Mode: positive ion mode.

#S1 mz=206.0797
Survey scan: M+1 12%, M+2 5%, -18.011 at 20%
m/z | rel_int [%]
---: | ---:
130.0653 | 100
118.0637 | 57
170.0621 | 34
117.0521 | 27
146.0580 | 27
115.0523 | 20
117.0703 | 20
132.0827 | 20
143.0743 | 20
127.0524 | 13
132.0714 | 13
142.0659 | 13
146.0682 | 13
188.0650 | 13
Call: Composition C11H12NO3+; not identified further. This scan alone may not settle the call. Observed at 3.0 min.

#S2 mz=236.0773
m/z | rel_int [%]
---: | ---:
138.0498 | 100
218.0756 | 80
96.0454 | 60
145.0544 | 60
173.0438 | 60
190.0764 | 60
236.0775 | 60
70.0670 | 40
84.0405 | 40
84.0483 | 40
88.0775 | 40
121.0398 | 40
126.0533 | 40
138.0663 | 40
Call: Low-mass fragments fit 96.0454 C5H6NO+. Observed at 3.0 min.

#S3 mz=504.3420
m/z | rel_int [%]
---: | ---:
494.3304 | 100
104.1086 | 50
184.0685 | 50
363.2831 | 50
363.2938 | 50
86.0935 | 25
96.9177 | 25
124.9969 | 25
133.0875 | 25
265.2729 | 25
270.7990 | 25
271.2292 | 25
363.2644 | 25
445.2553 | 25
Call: Tentative composition C26H51NO6P+. Observed at 3.0 min.

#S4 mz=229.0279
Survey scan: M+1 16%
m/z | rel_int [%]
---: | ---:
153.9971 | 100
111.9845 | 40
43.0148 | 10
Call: Tentative composition C8H9N2O4S+. This scan alone may not settle the call. Observed at 3.0 min.

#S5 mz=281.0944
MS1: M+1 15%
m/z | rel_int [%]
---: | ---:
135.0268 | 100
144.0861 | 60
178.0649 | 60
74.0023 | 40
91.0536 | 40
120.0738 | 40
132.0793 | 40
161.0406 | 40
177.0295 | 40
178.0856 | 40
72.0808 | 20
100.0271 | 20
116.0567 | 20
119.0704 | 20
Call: Low-mass fragments fit 72.0808 C4H10N+. Observed at 3.0 min.

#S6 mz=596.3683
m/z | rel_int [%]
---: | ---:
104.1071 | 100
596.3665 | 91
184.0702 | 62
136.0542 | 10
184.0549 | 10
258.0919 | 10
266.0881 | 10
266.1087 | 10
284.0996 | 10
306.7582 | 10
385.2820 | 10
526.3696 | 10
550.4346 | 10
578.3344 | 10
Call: Ion C32H55NO7P+, likely [M+H]+ of C32H54NO7P; structure open. Likely class: Glycerophospholipids. Observed at 3.0 min.
Peak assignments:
- 596.3665 C32H55NO7P+ (precursor)
- 258.0919 C18H12NO+
- 104.1071 C5H14NO+

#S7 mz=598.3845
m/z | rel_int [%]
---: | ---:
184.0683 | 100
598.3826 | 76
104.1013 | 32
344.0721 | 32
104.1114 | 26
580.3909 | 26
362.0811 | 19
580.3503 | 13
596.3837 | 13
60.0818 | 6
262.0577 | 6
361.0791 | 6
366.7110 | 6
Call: Tentative composition C32H57NO7P+. Some main peaks are unassigned, so the spectrum may be mixed. Observed at 3.0 min.

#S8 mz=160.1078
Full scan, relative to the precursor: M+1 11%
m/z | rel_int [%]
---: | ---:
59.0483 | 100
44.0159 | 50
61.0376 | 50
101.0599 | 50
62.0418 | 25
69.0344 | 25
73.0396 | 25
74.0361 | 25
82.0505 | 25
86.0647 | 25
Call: Ion C6H14N3O2+, likely [M+H]+ of C6H13N3O2; structure open. Observed at 3.0 min.
Peak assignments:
- 101.0599 C5H9O2+
- 73.0396 C2H5N2O+
- 69.0344 C4H5O+
- 59.0483 C3H7O+

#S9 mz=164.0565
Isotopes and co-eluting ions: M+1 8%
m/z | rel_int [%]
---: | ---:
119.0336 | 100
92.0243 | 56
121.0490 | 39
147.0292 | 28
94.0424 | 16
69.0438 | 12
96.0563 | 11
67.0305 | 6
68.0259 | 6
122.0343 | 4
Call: Composition C6H6N5O+; not identified further. This scan alone may not settle the call. Observed at 3.1 min.

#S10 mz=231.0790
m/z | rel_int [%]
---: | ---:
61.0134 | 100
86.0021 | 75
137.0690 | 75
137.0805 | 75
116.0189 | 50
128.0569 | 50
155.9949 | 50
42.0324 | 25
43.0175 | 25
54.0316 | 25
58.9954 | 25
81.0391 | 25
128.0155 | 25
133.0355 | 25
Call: Low-mass fragments fit 43.0175 C2H3O+, 42.0324 C2H4N+. The spectrum may be mixed. Observed at 3.1 min.

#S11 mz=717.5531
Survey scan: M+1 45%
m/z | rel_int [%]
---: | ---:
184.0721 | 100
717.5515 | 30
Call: Ion C39H78N2O7P+, likely [M+H]+ of C39H77N2O7P; structure open. Observed at 3.1 min.
Peak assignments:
- 717.5515 C39H78N2O7P+ (precursor)
- 184.0721 C5H15NO4P+

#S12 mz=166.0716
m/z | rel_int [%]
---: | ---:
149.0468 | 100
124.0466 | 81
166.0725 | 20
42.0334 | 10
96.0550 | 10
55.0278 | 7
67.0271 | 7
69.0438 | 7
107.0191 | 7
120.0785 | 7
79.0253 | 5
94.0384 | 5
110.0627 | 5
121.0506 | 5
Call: Ion C6H8N5O+, likely [M+H]+ of C6H7N5O; structure open. This scan alone may not settle the call. Observed at 3.1 min.
Possible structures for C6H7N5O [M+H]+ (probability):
- 7-MeG, Cn1cnc2nc(N)nc(O)c21 (0.13)
- 9-Methylguanine, Cn1cnc2c(O)nc(N)nc21 (0.03)
- none of these (0.84)
Peak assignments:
- 166.0725 C6H8N5O+ (precursor)
- 149.0468 C6H5N4O+
- 121.0506 C5H5N4+
- 96.0550 C4H6N3+
- 69.0438 C3H5N2+
- 55.0278 C2H3N2+
- 42.0334 C2H4N+

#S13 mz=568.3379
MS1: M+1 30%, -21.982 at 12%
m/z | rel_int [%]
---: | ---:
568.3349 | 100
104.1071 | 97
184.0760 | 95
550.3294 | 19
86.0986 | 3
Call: Composition C28H52NNaO7P+; not identified further. Likely class: Glycerophospholipids. Another ion of the same compound would help confirm this. Observed at 3.1 min.
Peak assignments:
- 568.3349 C28H52NNaO7P+ (precursor)
- 550.3294 C28H50NNaO6P+
- 184.0760 C12H10NO+
- 104.1071 C5H14NO+

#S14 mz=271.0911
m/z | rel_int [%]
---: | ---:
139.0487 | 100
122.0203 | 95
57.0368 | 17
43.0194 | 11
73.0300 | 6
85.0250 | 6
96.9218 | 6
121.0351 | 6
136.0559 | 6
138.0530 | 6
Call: Ion C11H15N2O6+, likely [M+H]+ of C11H14N2O6; structure open. Observed at 3.1 min.
Peak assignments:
- 139.0487 C6H7N2O2+

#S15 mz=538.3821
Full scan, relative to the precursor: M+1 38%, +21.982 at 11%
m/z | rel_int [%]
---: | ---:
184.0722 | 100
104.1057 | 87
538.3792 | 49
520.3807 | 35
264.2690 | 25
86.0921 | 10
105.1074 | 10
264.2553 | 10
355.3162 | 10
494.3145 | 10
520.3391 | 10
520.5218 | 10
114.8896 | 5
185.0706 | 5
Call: Tentatively the lipid LPC 19:0 (C27H56NO7P, [M+H]+). This scan alone may not settle the call. Observed at 3.1 min.
Peak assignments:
- 264.2690 C18H34N+
- 184.0722 C5H15NO4P+
- 104.1057 C5H14NO+

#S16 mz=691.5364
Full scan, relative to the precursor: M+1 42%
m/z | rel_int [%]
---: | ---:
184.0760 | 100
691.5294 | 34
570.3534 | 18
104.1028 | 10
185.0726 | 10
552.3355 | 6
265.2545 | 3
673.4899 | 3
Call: Probably SM 32:1;O3, C37H75N2O7P, as [M+H]+. Observed at 3.1 min.
Peak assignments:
- 691.5294 C37H76N2O7P+ (precursor)
- 184.0760 C12H10NO+

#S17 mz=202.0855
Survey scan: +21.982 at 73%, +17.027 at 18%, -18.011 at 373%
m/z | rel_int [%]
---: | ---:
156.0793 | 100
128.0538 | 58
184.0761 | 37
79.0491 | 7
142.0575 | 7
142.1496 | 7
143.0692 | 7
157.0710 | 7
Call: Losses from the precursor: H2O to 184.0761, CH2O2 to 156.0793. Observed at 3.1 min.

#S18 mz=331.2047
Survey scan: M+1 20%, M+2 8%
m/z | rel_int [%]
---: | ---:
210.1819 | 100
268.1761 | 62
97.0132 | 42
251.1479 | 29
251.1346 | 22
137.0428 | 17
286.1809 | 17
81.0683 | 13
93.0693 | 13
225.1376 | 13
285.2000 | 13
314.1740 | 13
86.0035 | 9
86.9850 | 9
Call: Composition C16H31N2O3S+; not identified further. Observed at 3.1 min.

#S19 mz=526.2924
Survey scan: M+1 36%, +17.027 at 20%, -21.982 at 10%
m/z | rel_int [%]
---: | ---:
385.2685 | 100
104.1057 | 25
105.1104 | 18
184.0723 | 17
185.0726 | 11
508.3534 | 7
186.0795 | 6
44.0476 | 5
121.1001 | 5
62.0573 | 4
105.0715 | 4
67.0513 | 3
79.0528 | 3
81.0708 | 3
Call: Composition C27H45NO7P+; not identified further. Observed at 3.1 min.

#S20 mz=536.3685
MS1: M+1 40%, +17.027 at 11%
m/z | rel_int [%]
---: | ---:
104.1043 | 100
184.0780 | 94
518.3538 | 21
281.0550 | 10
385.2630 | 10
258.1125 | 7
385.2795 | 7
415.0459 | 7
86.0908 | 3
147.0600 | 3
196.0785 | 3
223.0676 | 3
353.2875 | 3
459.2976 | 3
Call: Composition C27H55NO7P+; not identified further. This scan alone may not settle the call. Some main peaks are unassigned, so the spectrum may be mixed. Observed at 3.1 min.

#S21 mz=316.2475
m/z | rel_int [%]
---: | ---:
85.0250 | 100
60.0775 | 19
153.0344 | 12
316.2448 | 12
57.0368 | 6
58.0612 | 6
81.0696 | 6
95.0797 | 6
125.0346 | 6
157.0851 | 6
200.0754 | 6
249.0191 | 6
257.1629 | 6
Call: Composition C17H34NO4+; not identified further. This scan alone may not settle the call. Some main peaks are unassigned, so the spectrum may be mixed. Observed at 3.1 min.

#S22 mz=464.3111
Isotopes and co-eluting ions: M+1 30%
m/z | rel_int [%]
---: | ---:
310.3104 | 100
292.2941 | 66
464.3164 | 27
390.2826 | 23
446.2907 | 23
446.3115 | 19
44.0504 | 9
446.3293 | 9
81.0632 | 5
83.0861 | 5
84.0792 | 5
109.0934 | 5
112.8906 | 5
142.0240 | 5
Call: Tentative composition C23H47NO6P+. This scan alone may not settle the call. Observed at 3.1 min.

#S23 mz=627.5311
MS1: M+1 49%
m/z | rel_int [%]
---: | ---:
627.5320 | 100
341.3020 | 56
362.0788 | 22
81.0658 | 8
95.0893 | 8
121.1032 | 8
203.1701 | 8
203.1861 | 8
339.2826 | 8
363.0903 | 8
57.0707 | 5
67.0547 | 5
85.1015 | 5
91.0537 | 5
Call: Low-mass fragments fit 91.0537 C7H7+, 85.1015 C6H13+, 67.0547 C5H7+, 57.0707 C4H9+. Observed at 3.1 min.

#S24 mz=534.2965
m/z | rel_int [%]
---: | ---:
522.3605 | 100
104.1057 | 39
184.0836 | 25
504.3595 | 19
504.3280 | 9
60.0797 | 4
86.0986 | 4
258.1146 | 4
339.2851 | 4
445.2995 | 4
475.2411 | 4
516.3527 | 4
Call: Tentative composition C24H50KNO7P+. Another ion of the same compound would help confirm this. Some main peaks are unassigned, so the spectrum may be mixed. Observed at 3.1 min.

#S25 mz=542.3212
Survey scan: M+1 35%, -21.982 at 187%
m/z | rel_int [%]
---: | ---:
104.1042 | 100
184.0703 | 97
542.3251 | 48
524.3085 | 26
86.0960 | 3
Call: Composition C26H50NNaO7P+; not identified further. Likely class: Glycerophospholipids. Another ion of the same compound would help confirm this. Observed at 3.1 min.
Peak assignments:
- 542.3251 C26H50NNaO7P+ (precursor)
- 524.3085 C26H48NNaO6P+

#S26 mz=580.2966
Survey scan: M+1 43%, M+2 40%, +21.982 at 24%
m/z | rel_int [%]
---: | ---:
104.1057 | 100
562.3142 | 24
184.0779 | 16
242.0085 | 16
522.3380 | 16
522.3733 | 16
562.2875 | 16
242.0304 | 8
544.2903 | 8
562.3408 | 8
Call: Ranked ion formulas (unconfirmed): C27H50NO8S2+, score 0.17. Losses from the precursor: H2O to 562.2875. Low-mass fragments fit 104.1057 C5H14NO+. Often a marker: 104.1057 (choline); isomers are possible. Observed at 3.1 min.

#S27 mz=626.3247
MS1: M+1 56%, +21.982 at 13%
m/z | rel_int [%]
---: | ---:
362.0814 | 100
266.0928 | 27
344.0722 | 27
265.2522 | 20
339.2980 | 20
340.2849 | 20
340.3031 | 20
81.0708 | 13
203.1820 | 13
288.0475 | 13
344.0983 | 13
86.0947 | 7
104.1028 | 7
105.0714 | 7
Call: Ion C26H52N5O8S2+, likely [2M+NH4]+ of C13H24N2O4S; structure open. Likely class: Carboxylic acids and derivatives. Another ion of the same compound would help confirm this. Observed at 3.1 min.
Peak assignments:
- 362.0814 C8H20N5O7S2+
- 340.3031 C21H42NS+
- 340.2849 C20H38NO3+
- 339.2980 C20H39N2O2+
- 265.2522 C18H33O+
- 203.1820 C12H27S+
- 81.0708 C6H9+

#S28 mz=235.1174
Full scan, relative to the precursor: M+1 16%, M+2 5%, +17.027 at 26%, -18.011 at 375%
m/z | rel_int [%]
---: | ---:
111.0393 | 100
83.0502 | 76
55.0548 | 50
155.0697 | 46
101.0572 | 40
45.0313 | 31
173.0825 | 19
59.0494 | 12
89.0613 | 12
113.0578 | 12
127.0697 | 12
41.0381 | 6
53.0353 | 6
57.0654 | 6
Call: Ion C10H19O6+, likely [M+H]+ of C10H18O6; structure open. Some main peaks are unassigned, so the spectrum may be mixed. Observed at 3.1 min.

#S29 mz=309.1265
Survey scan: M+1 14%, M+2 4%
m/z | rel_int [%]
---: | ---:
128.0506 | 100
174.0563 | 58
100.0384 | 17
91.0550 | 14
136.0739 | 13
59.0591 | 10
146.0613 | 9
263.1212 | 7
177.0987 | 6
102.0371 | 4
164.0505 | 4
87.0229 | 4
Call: Low-mass fragments fit 91.0550 C7H7+, 59.0591 C2H7N2+. Observed at 3.1 min.

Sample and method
Organism: Homo sapiens
MS platform: ABI Sciex 6600 TripleTOF
Study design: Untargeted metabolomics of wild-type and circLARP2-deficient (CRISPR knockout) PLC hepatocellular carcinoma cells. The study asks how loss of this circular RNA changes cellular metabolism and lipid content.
Genotype: circLARP2 knockout
Material: Cultured cells
Strain: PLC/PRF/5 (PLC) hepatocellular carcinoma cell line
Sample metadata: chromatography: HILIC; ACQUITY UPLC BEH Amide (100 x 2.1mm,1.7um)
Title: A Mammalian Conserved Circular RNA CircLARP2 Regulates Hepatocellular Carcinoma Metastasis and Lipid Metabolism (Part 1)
